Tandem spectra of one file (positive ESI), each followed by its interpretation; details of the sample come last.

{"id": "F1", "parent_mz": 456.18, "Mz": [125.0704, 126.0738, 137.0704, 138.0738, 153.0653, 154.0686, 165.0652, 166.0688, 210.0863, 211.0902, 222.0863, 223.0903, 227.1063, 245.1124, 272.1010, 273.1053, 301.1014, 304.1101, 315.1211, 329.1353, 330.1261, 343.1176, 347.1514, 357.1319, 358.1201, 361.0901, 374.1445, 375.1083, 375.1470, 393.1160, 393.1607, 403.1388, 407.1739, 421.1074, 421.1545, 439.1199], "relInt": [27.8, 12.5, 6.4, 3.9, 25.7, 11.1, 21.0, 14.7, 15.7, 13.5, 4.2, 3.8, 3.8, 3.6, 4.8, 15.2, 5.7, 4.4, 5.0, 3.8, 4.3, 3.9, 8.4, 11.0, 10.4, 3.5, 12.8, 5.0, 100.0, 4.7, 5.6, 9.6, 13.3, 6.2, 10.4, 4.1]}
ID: Low-mass fragments fit 153.0653 C7H9N2O2+, 137.0704 C7H9N2O+, 125.0704 C6H9N2O+. No confident formula. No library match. Observed at 232 s.

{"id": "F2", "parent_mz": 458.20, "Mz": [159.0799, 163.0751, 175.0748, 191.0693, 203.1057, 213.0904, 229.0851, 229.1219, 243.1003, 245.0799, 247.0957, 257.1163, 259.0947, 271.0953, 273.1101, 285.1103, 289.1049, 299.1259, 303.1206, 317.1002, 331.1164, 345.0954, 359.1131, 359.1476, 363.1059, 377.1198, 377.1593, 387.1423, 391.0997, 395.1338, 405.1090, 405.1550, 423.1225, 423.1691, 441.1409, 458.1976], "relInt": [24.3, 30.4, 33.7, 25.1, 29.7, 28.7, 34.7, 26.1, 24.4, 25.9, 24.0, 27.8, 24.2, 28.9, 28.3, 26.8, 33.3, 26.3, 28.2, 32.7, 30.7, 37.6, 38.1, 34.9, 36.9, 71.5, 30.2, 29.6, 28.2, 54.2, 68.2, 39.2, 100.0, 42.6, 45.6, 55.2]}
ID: No confident formula. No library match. Observed at 233 s.

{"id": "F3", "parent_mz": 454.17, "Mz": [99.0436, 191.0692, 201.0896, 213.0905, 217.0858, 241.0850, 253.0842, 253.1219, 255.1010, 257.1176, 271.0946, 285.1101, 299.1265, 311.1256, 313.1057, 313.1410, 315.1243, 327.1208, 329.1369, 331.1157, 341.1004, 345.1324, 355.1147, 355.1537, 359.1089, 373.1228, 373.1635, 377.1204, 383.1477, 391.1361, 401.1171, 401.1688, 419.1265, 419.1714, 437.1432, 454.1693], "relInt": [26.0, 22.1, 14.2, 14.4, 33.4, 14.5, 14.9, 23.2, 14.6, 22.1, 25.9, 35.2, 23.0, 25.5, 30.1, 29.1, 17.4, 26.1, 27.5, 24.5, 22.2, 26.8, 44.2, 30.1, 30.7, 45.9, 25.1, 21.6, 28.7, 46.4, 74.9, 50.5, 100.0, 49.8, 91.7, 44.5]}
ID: Low-mass fragments fit 99.0436 C5H7O2+. No confident formula. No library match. Observed at 243 s.

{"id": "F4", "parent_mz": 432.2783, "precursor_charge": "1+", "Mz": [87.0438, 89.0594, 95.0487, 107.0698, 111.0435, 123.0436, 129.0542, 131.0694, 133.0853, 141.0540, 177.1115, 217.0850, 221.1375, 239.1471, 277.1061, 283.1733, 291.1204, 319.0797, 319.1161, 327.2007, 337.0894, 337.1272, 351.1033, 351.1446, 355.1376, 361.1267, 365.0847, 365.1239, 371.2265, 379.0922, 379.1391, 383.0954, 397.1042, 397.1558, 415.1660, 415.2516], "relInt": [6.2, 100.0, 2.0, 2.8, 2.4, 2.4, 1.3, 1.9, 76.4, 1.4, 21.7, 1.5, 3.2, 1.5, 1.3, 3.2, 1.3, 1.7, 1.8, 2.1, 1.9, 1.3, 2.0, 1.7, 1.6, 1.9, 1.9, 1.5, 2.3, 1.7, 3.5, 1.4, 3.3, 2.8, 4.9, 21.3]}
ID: Low-mass fragments fit 133.0853 C6H13O3+, 89.0594 C4H9O2+, 87.0438 C4H7O2+. Possible markers: 133.0853 (polyethylene glycol unit), 89.0594 (polyethylene glycol unit). No confident formula. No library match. Observed at 230 s.

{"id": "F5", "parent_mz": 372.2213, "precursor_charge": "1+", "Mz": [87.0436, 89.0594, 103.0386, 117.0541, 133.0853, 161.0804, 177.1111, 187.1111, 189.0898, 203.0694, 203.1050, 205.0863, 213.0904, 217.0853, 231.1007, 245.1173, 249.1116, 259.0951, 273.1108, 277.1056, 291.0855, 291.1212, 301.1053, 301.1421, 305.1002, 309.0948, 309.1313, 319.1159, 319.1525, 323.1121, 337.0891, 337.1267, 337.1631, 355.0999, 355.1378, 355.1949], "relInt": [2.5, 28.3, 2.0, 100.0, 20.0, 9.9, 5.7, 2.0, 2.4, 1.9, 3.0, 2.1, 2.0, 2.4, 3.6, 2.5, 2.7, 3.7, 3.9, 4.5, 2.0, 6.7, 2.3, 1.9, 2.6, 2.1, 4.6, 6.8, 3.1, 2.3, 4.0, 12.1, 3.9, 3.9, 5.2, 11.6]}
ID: Low-mass fragments fit 161.0804 C7H13O4+, 133.0853 C6H13O3+, 117.0541 C5H9O3+, 89.0594 C4H9O2+. Possible markers: 133.0853 (polyethylene glycol unit), 89.0594 (polyethylene glycol unit). No confident formula. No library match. Observed at 244 s.

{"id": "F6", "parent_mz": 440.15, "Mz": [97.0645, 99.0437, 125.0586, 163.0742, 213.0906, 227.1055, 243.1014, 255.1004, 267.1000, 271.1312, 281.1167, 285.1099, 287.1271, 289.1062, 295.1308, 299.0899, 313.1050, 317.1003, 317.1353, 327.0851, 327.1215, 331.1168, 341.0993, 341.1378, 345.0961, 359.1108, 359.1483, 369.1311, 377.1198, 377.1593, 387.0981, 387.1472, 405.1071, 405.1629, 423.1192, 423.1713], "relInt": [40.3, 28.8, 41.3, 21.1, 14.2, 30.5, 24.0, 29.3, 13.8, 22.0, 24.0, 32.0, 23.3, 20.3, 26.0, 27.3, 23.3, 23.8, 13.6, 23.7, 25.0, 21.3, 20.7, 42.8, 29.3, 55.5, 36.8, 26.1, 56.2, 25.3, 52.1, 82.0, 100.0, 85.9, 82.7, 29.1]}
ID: Low-mass fragments fit 99.0437 C5H7O2+, 97.0645 C6H9O+. No confident formula. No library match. Observed at 228 s.

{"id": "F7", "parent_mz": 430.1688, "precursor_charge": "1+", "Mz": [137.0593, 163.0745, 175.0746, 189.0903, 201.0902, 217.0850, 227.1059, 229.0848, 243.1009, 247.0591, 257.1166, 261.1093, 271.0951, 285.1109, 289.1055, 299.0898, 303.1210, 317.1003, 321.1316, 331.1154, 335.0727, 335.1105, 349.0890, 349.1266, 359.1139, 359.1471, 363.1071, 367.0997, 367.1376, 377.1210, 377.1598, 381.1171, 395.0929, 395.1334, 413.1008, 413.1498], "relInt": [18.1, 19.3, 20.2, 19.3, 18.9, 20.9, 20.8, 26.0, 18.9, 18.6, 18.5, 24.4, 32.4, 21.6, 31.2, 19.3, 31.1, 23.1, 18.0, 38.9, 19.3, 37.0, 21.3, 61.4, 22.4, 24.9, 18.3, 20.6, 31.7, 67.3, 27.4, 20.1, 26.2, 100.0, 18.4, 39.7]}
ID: No confident formula. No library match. Observed at 226 s.

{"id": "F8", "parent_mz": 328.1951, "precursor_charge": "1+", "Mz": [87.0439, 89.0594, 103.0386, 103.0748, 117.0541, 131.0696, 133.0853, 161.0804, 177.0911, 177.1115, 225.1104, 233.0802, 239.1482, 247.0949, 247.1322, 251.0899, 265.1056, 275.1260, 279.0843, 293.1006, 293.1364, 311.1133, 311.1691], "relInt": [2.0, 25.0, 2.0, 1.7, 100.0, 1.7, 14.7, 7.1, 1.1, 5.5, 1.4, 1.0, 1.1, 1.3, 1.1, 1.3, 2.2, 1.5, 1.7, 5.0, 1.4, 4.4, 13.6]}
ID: Low-mass fragments fit 133.0853 C6H13O3+, 117.0541 C5H9O3+, 89.0594 C4H9O2+. Possible markers: 89.0594 (polyethylene glycol unit). No confident formula. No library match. Observed at 222 s.

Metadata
Source given for the study: environmental samples
Instrument: Q Exactive
Extract: solid phase extraction (PPL), methanol
Setting: Amazon rain-forest soil
Method: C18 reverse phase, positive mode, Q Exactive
Material: soil dissolved organic matter
Project: Soil DOM
